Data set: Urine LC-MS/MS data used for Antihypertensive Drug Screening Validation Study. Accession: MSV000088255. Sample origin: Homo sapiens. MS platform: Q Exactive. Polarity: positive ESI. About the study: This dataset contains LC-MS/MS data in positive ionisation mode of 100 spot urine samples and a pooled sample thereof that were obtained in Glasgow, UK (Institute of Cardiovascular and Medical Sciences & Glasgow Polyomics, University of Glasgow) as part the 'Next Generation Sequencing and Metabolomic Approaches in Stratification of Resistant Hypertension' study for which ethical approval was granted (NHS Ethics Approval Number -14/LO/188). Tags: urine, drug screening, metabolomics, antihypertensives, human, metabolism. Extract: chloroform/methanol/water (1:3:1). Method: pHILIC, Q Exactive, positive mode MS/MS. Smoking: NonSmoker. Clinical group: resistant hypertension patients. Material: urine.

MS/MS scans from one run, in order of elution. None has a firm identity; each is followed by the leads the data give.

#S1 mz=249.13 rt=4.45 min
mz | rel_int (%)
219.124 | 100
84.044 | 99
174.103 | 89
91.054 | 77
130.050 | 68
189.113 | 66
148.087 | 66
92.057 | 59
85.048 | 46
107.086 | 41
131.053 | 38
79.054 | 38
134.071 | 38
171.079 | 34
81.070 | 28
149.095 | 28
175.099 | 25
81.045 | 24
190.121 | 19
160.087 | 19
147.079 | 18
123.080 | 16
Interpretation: Low-mass fragments fit 174.103 C10H12N3+, 107.086 C8H11+, 91.054 C7H7+, 81.070 C6H9+, 79.054 C6H7+. No formula scored well. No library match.

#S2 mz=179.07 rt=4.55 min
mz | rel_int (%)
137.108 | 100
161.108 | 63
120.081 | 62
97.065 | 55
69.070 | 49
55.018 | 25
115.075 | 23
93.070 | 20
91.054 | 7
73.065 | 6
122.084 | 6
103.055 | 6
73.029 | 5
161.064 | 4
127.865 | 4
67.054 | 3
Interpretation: Low-mass fragments fit 115.075 C6H11O2+, 103.055 C8H7+, 97.065 C6H9O+, 93.070 C7H9+, 91.054 C7H7+, 73.065 C4H9O+, 73.029 C3H5O2+, 69.070 C5H9+, 55.018 C3H3O+. No formula scored well. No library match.

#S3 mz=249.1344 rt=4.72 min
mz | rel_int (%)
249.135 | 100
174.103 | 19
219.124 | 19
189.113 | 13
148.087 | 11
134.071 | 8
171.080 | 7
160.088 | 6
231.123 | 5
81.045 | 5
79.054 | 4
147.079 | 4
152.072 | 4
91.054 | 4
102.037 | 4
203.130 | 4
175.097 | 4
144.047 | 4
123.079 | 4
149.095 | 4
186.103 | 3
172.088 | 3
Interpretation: Low-mass fragments fit 148.087 C8H10N3+, 134.071 C7H8N3+, 81.045 C4H5N2+, 79.054 C6H7+. No formula scored well. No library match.

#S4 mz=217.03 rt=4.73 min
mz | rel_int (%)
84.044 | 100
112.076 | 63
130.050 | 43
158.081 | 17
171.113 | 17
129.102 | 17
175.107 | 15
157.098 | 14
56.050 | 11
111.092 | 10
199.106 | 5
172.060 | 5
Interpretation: Low-mass fragments fit 56.050 C3H6N+. No formula scored well. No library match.

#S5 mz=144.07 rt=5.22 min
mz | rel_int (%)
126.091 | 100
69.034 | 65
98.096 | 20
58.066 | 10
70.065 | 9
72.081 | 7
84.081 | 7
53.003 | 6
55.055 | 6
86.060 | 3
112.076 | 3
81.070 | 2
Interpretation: Low-mass fragments fit 98.096 C6H12N+, 84.081 C5H10N+, 72.081 C4H10N+, 70.065 C4H8N+. No formula scored well. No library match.

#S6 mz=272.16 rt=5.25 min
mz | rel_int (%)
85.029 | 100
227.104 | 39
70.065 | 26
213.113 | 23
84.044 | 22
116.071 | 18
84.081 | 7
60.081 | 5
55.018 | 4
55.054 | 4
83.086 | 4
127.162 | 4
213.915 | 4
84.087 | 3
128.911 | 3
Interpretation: Low-mass fragments fit 116.071 C5H10NO2+, 85.029 C4H5O2+, 84.081 C5H10N+, 84.044 C4H6NO+, 70.065 C4H8N+. No formula scored well. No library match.

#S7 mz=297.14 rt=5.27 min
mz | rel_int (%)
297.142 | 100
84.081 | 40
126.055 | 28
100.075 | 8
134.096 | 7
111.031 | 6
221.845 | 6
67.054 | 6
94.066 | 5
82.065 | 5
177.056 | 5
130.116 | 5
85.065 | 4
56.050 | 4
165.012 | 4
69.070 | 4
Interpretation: Low-mass fragments fit 134.096 C9H12N+, 126.055 C6H8NO2+, 100.075 C5H10NO+, 85.065 C5H9O+, 84.081 C5H10N+, 82.065 C5H8N+, 69.070 C5H9+, 67.054 C5H7+, 56.050 C3H6N+. No formula scored well. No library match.

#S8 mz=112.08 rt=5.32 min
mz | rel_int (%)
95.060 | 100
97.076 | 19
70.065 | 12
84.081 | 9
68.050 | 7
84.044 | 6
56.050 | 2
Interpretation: No formula scored well. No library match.

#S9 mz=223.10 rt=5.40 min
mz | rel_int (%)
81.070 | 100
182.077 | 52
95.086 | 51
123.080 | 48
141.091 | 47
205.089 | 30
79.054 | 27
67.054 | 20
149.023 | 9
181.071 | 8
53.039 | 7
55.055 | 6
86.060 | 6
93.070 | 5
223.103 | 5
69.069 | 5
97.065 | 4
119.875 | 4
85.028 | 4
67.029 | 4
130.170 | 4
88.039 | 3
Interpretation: Low-mass fragments fit 95.086 C7H11+, 81.070 C6H9+, 79.054 C6H7+, 67.054 C5H7+, 55.055 C4H7+, 53.039 C4H5+. No formula scored well. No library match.

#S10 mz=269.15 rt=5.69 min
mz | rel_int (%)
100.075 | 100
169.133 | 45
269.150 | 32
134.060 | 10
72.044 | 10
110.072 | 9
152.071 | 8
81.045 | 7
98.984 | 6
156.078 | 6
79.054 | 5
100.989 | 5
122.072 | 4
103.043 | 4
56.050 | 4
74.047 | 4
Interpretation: Low-mass fragments fit 110.072 C5H8N3+, 100.075 C5H10NO+, 81.045 C4H5N2+, 72.044 C3H6NO+. No formula scored well. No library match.

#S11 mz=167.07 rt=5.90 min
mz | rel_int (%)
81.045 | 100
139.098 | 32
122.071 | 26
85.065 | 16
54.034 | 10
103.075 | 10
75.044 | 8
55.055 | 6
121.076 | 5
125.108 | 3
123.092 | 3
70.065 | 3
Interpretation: Low-mass fragments fit 122.071 C6H8N3+, 103.075 C5H11O2+, 85.065 C5H9O+, 75.044 C3H7O2+, 55.055 C4H7+. No formula scored well. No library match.

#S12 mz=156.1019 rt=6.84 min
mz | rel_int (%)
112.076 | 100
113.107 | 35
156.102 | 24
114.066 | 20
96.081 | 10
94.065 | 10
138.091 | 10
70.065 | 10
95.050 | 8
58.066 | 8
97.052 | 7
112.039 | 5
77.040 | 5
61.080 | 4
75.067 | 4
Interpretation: Low-mass fragments fit 138.091 C8H12NO+, 114.066 C4H8N3O+, 112.076 C6H10NO+, 96.081 C6H10N+, 95.050 C6H7O+, 94.065 C6H8N+, 70.065 C4H8N+, 58.066 C3H8N+. No formula scored well. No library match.

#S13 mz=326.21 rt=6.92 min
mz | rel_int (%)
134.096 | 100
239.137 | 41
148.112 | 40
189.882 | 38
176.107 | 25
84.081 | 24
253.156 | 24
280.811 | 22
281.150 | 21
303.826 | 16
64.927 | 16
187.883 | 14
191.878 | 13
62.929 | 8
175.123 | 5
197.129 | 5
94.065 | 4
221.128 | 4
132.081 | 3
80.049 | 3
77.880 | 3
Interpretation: Low-mass fragments fit 148.112 C10H14N+, 134.096 C9H12N+, 84.081 C5H10N+. No formula scored well. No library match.

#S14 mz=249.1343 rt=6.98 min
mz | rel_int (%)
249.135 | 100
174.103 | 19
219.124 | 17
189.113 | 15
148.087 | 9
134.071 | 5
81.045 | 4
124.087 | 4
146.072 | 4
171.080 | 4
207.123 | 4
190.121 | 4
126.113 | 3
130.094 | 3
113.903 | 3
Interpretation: Low-mass fragments fit 148.087 C8H10N3+, 134.071 C7H8N3+, 124.087 C6H10N3+, 81.045 C4H5N2+. No formula scored well. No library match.

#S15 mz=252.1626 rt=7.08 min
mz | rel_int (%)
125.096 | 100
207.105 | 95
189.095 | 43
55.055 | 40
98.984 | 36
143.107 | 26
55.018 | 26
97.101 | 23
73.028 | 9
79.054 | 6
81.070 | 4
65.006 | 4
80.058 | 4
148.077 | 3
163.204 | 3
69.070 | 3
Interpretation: No formula scored well. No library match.
